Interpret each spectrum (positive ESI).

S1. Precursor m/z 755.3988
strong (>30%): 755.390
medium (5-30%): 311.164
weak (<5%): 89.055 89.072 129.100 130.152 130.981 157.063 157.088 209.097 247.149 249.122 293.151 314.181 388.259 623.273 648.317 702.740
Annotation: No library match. Tentative formulas, best first: C42H55N6O5S+, score 0.24. Fragments with one fitting formula: 89.072 C3H9N2O+. RT 586 s.

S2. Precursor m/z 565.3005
strong (>30%): 235.112 [C17H15O+] 313.179
medium (5-30%): 107.049 [C7H7O+] 117.071 [C9H9+] 131.050 [C9H7O+] 141.071 [C11H9+] 207.116 [C16H15+] 236.115 237.125 [C17H17O+] 253.123 [C17H17O2+] 255.138 [C17H19O2+] 267.175 [C19H23O+] 277.158 [C20H21O+] 285.185 [C19H25O2+] 295.168 296.173 314.184 547.285 [C30H43O9+]
Annotation: Ion formula probably C30H45O10+. Confidence 0.65. RT 587 s.

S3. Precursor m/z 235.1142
strong (>30%): 91.052 141.069 [C11H9+] 235.112 [C17H15O+ precursor]
medium (5-30%): 92.056 107.048 [C7H7O+] 115.054 [C9H7+] 117.071 [C9H9+] 129.068 [C10H9+] 131.051 [C9H7O+] 142.074 157.066 [C11H9O+] 192.094 207.125 217.100 [C17H13+] 220.087
weak (<5%): 144.056 183.072 194.072
Annotation: Ion C17H15O+, likely [M+H]+ of C17H14O; structure open. Confidence 0.80. RT 588 s.

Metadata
Organism or sample type: Euphorbia abdelkuri
MS platform: Maxis II q-TOF
Preparation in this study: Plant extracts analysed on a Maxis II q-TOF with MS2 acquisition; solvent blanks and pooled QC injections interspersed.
Study: Various plant parts
